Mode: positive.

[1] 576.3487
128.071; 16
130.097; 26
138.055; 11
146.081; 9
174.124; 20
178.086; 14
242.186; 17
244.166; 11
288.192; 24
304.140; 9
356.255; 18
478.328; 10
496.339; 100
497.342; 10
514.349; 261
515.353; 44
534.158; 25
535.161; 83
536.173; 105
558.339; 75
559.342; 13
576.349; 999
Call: Precursor loses H2O to 558.339. Small ions: 130.097 C5H12N3O+, 128.071 C6H10NO2+. Retention 118 s.

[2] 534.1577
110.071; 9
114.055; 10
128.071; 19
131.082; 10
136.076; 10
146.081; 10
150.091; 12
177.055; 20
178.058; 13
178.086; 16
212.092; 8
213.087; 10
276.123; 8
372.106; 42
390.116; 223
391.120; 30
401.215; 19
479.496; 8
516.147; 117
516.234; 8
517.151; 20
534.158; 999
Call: Tentatively Hygromycin A, CC(=O)C1OC(Oc2ccc(C=C(C)C(=O)NC3C(O)C(O)C4OCOC4C3O)cc2O)C(O)C1O or a related isomer (C23H29NO12, [M+Na]+). Likely class: Organooxygen compounds. Retention 119 s.
Peak formulas, by exact mass: 114.055 C5H8NO2+ | 128.071 C6H10NO2+ | 136.076 C8H10NO+ | 146.081 C6H12NO3+ | 150.091 C9H12NO+ | 177.055 C10H9O3+ | 178.086 C10H12NO2+ | 372.106 C17H19NNaO7+ (C6H10O5 lost) | 390.116 C17H21NNaO8+ (C6H8O4 lost) | 516.147 C23H27NNaO11+ (H2O lost) | 534.158 C23H29NNaO12+ (precursor)
Candidates for C23H29NO12 [M+Na]+, with the chance of each: Hygromycin A, CC(=O)C1OC(Oc2ccc(C=C(C)C(=O)NC3C(O)C(O)C4OCOC4C3O)cc2O)C(O)C1O (0.65) | CC(=O)C1OC(Oc2cc(C=C(C)C(=O)NC3C(O)C(O)C4OCOC4C3O)ccc2O)C(O)C1O (0.04) | CC(=O)C1OC(Oc2ccc(C=C(C)C(=O)NC3C(O)C(O)C(O)C4OCOC34)cc2O)C(O)C1O (0.04) | something else (0.27)

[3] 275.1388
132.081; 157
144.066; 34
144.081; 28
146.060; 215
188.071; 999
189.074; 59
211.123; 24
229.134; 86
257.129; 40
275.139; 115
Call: Tentatively 3-(1H-indol-3-yl)-2-(2-methylpropanamido)propanoic acid, CC(C)C(=O)NC(Cc1c[nH]c2ccccc12)C(=O)O or a related isomer (C15H18N2O3, [M+H]+). Likely class: Indoles and derivatives. Retention 126 s.
Peak formulas, by exact mass: 132.081 C9H10N+ (C6H9NO3 lost) | 146.060 C9H8NO+ (C6H11NO2 lost) | 188.071 C11H10NO2+ (C4H9NO lost) | 229.134 C14H17N2O+ (CH2O2 lost) | 257.129 C15H17N2O2+ (H2O lost) | 275.139 C15H19N2O3+ (precursor)

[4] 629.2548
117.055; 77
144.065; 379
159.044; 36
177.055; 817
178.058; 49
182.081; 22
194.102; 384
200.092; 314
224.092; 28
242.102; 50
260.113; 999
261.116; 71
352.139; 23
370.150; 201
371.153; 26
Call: Best ion formula, uncertain: C28H41N2O14+. Retention 126 s.
Peak formulas, by exact mass: 117.055 C5H9O3+ | 144.065 C6H10NO3+ | 177.055 C10H9O3+ | 194.102 C7H16NO5+ | 200.092 C9H14NO4+ | 242.102 C11H16NO5+ | 260.113 C11H18NO6+ | 370.150 C17H24NO8+

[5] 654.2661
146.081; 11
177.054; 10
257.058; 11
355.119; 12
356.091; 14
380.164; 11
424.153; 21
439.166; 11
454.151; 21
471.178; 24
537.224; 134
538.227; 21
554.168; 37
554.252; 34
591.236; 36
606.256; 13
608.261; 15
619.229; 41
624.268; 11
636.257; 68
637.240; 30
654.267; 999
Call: Precursor loses NH3 to 637.240, H2O to 636.257, H2O + NH3 to 619.229, CH2O2 to 608.261. Small ions: 146.081 C6H12NO3+. Formula candidates: C33H40N3O11+ 0.49; C34H44N3O6S2+ 0.14. Retention 128 s.

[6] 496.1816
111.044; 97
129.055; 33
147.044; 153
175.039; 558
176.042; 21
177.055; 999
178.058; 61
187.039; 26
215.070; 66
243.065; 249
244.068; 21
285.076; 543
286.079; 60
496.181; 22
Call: Best ion formula, uncertain: C23H30NO11+. Retention 130 s.
Peak formulas, by exact mass: 111.044 C6H7O2+ | 147.044 C9H7O2+ | 175.039 C10H7O3+ | 177.055 C10H9O3+ | 215.070 C13H11O3+ | 243.065 C14H11O4+ | 285.076 C16H13O5+ | 496.181 C23H30NO11+ (precursor)

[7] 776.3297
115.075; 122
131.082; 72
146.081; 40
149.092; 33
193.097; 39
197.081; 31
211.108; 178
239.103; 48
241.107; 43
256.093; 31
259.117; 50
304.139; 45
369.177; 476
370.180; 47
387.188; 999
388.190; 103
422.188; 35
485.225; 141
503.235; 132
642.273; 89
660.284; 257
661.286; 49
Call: Small ions: 131.082 C5H11N2O2+, 115.075 C6H11O2+. Retention 131 s.

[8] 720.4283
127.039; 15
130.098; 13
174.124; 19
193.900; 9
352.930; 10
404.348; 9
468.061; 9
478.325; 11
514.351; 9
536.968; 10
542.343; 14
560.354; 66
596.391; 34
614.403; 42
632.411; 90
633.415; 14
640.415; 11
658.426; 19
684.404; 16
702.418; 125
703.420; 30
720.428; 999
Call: Precursor loses H2O to 702.418. Retention 131 s.

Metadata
Organism: Streptomyces sp.
Instrument: Q Exactive
Study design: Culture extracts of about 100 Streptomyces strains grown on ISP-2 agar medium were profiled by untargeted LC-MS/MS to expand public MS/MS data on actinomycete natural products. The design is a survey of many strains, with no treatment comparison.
Sample metadata: time: 14 days; medium: ISP-2 agar; method: C18 reversed phase, positive mode DDA, Q Exactive; extract: methanol; material: culture extract
Study: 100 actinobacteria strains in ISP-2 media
